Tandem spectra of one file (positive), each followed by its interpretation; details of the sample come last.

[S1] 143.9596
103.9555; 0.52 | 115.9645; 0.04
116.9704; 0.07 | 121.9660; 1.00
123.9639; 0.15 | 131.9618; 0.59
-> Likely inorganic or metal-containing ion. (p = 0.80). tR 13.7 min.

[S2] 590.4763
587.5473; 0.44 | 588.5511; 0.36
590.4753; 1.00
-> Tentative composition C34H65NNaO5+. This scan alone may not settle the call. tR 13.3 min.

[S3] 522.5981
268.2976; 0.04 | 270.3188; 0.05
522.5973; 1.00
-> Ion formula C36H76N+; adduct and structure open. This scan alone may not settle the call. tR 13.5 min.

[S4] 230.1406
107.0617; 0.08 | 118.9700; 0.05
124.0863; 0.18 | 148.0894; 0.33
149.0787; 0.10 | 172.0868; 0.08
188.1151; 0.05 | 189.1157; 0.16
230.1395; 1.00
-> Ion formula C12H16N5+; adduct and structure open. This scan alone may not settle the call. tR 13.6 min.

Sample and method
Species: Homo sapiens
Instrument: maXis
Study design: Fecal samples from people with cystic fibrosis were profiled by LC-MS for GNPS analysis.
Clinical group: cystic fibrosis
Material: feces
Title: CF Fecal study
